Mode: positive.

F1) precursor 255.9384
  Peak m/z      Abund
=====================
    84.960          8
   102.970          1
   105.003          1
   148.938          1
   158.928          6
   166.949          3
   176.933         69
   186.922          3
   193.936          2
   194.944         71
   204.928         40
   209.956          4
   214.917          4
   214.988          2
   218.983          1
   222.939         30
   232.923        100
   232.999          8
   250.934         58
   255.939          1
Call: Reads as inorganic or metal-containing ion. Confidence 0.80. Retention 0.5 min.

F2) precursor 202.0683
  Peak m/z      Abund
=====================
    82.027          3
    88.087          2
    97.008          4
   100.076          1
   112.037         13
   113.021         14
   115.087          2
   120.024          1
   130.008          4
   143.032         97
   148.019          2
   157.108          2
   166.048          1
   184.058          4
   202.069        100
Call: [M+Na]+ of C6H13NO5; best candidate, uncertain: Glucosamine, NC1C(O)OC(CO)C(O)C1O. Confidence 0.57. Retention 0.6 min.
Candidates for C6H13NO5 [M+Na]+, with the chance of each: Glucosamine, NC1C(O)OC(CO)C(O)C1O, p=57%; 2-amino-3,4,5,6-tetrahydroxyhexanal, NC(C=O)C(O)C(O)C(O)CO, p=10%; other, p=33%
Annotated peaks: 202.069 = precursor; 143.032 = C4H8NaO4+; 113.021 = C3H6NaO3+; 112.037 = C3H7NNaO2+

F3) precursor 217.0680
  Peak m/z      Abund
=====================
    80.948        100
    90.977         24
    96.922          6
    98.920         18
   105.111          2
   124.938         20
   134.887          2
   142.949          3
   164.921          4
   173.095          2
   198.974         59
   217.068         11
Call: Reads as inorganic or metal-containing ion. Confidence 0.80. Retention 0.6 min.

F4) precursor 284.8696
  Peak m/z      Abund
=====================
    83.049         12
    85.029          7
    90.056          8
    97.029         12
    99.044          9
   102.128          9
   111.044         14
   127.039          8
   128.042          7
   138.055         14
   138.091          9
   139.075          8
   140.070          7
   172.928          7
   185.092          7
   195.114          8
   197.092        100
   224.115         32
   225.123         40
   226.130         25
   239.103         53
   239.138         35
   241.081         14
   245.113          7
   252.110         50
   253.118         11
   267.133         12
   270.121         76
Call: Small ions: 83.049 C5H7O+. Retention 0.6 min.

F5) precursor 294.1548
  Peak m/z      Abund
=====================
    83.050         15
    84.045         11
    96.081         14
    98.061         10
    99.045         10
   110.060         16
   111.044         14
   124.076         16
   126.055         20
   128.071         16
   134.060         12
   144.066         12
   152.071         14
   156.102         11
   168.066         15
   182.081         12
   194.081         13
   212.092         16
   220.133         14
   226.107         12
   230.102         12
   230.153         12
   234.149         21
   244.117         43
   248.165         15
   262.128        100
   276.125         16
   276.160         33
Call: Best ion formula, uncertain: C12H24NO7+. Retention 0.6 min.

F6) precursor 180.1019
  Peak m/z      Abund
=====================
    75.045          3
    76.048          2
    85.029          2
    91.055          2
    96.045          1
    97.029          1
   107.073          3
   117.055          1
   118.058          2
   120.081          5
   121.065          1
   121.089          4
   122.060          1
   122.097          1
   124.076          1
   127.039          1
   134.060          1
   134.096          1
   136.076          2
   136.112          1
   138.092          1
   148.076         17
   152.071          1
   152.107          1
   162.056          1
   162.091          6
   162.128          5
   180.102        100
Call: Likely formula C10H13NO2 ([M+H]+, ion C10H14NO2+). Confidence 0.84. Retention 0.6 min.
Annotated peaks: 180.102 = precursor; 152.107 = C9H14NO+; 152.071 = C8H10NO2+; 148.076 = C9H10NO+; 138.092 = C8H12NO+; 136.112 = C9H14N+; 136.076 = C8H10NO+; 134.096 = C9H12N+; 124.076 = C7H10NO+; 122.097 = C8H12N+; 122.060 = C7H8NO+; 121.089 = C8H11N+•; 121.065 = C8H9O+; 120.081 = C8H10N+; 107.073 = C7H9N+•; 91.055 = C7H7+; 85.029 = C4H5O2+; 75.045 = C3H7O2+

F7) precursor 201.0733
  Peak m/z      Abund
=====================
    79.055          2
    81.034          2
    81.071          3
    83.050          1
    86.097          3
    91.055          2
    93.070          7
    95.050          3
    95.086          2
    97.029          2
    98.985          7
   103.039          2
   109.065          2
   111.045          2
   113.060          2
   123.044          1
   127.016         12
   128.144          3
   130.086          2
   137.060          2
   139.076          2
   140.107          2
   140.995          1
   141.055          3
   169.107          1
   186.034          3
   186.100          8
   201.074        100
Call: Small ions: 103.039 C4H7O3+, 91.055 C7H7+. Possible markers: 91.055 (benzyl or tropylium). Retention 0.6 min.

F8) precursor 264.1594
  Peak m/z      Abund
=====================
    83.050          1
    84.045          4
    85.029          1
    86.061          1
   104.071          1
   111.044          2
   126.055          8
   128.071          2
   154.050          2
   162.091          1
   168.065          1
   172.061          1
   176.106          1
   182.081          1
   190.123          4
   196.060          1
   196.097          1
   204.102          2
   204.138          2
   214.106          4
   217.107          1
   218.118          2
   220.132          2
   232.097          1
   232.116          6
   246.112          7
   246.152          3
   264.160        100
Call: Best ion formula, uncertain: C15H22NO3+. Confidence 0.76. Retention 0.6 min.
Annotated peaks: 264.160 = precursor; 218.118 = C13H16NO2+; 204.138 = C13H18NO+; 204.102 = C12H14NO2+; 196.097 = C10H14NO3+; 190.123 = C12H16NO+; 182.081 = C9H12NO3+; 168.065 = C8H10NO3+; 162.091 = C10H12NO+; 154.050 = C7H8NO3+; 128.071 = C6H10NO2+; 126.055 = C6H8NO2+; 111.044 = C6H7O2+; 104.071 = C4H10NO2+; 86.061 = C4H8NO+; 85.029 = C4H5O2+; 84.045 = C4H6NO+; 83.050 = C5H7O+

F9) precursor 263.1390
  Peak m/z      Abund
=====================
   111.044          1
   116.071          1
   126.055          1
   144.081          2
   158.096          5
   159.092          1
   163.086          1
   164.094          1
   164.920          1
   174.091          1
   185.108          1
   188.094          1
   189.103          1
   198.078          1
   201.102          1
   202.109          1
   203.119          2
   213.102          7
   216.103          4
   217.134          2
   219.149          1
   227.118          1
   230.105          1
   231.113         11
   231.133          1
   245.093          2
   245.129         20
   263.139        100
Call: Likely formula C14H18N2O3 ([M+H]+, ion C14H19N2O3+). Confidence 0.88. Retention 0.7 min.
Annotated peaks: 263.139 = precursor; 245.129 = C14H17N2O2+; 231.113 = C13H15N2O2+; 219.149 = C13H19N2O+; 217.134 = C13H17N2O+; 216.103 = C13H14NO2+; 213.102 = C13H13N2O+; 203.119 = C12H15N2O+; 189.103 = C11H13N2O+; 185.108 = C12H13N2+; 174.091 = C11H12NO+; 163.086 = C9H11N2O+; 158.096 = C11H12N+; 144.081 = C10H10N+

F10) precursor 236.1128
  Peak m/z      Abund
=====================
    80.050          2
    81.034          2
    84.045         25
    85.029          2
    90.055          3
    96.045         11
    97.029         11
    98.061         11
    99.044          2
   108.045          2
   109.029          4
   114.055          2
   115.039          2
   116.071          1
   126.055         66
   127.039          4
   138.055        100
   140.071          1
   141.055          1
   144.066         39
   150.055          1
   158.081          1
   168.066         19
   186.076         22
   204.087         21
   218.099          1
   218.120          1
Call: [M+H]+ of C9H17NO6; probably Methyl 2-acetamido-2-deoxy-glucopyranoside, COC1OC(CO)C(O)C(O)C1NC(C)=O or a near isomer. Class: Organooxygen compounds. Confidence 0.78. Retention 0.7 min.
Annotated peaks: 204.087 = C8H14NO5+; 186.076 = C8H12NO4+; 168.066 = C8H10NO3+; 144.066 = C6H10NO3+; 138.055 = C7H8NO2+; 126.055 = C6H8NO2+; 98.061 = C5H8NO+; 97.029 = C5H5O2+; 96.045 = C5H6NO+; 84.045 = C4H6NO+

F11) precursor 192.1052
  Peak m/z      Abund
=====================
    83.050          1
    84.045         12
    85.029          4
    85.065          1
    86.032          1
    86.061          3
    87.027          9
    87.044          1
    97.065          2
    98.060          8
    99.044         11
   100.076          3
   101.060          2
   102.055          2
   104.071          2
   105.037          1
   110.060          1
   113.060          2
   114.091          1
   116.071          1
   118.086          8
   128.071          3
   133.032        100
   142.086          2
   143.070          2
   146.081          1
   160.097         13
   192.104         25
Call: Best ion formula, uncertain: C8H18NO2S+. Confidence 0.85. Retention 0.9 min.
Annotated peaks: 192.104 = precursor; 133.032 = C5H9O2S+; 118.086 = C5H12NO2+; 99.044 = C5H7O2+; 98.060 = C5H8NO+; 87.027 = C4H7S+; 84.045 = C4H6NO+

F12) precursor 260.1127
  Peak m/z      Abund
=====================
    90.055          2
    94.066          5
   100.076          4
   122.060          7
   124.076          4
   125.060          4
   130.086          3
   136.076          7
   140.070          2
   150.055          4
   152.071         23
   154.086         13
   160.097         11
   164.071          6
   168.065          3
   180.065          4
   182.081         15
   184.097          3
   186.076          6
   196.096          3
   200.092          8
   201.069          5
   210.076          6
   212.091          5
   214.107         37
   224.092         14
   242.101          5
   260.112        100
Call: Precursor loses 2 H2O to 224.092, CH2O2 to 214.107, C2H4O2 to 200.092. Small ions: 152.071 C8H10NO2+, 136.076 C8H10NO+, 130.086 C6H12NO2+, 125.060 C7H9O2+, 124.076 C7H10NO+, 122.060 C7H8NO+, 100.076 C5H10NO+, 94.066 C6H8N+, 90.055 C3H8NO2+. Possible markers: 136.076 (tyrosine immonium). Retention 1.1 min.

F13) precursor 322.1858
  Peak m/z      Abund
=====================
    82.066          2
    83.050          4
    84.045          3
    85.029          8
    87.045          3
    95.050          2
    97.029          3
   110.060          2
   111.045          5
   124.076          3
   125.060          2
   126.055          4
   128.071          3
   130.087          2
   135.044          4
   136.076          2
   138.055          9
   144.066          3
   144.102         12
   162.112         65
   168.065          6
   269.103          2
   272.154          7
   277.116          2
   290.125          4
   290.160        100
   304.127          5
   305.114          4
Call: Best ion formula, uncertain: C14H28NO7+. Confidence 0.51. Retention 1.1 min.
Annotated peaks: 290.160 = C13H24NO6+; 168.065 = C8H10NO3+; 162.112 = C7H16NO3+; 144.102 = C7H14NO2+; 138.055 = C7H8NO2+; 135.044 = C8H7O2+; 111.045 = C6H7O2+; 85.029 = C4H5O2+

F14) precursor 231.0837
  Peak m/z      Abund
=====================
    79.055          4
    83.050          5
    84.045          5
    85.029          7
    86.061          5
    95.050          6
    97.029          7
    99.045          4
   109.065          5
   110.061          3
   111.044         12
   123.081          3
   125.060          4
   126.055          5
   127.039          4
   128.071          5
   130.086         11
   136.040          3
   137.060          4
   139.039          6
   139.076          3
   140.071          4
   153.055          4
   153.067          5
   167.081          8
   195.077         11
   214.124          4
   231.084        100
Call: Likely formula C8H16O6 ([M+Na]+, ion C8H16NaO6+). Confidence 0.71. Retention 1.1 min.
Annotated peaks: 231.084 = precursor; 153.055 = C8H9O3+; 139.076 = C8H11O2+; 139.039 = C7H7O3+; 137.060 = C8H9O2+; 127.039 = C6H7O3+; 125.060 = C7H9O2+; 123.081 = C8H11O+; 111.044 = C6H7O2+; 109.065 = C7H9O+; 99.045 = C5H7O2+; 97.029 = C5H5O2+; 95.050 = C6H7O+; 85.029 = C4H5O2+; 83.050 = C5H7O+; 79.055 = C6H7+

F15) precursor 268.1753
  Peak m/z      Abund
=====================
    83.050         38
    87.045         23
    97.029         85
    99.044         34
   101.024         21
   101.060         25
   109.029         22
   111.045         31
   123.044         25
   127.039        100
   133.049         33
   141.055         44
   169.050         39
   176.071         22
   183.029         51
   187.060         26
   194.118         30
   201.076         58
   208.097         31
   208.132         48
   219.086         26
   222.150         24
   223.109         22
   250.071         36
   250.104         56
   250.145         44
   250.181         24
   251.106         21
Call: Best ion formula, uncertain: C11H26NO6+. The call may need more than this one scan. Confidence 0.81. Retention 1.2 min.
Annotated peaks: 141.055 = C7H9O3+; 133.049 = C5H9O4+; 127.039 = C6H7O3+; 123.044 = C7H7O2+; 111.045 = C6H7O2+; 109.029 = C6H5O2+; 101.060 = C5H9O2+; 101.024 = C4H5O3+; 99.044 = C5H7O2+; 97.029 = C5H5O2+; 87.045 = C4H7O2+; 83.050 = C5H7O+

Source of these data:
Source given for the study: environmental samples
Instrument: Q Exactive
Material: seawater dissolved organic matter
Extract: solid-phase extraction, PPL cartridge
Setting: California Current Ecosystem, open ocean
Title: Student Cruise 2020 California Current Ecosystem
Keywords: DOM, Ocean, CCE
Repository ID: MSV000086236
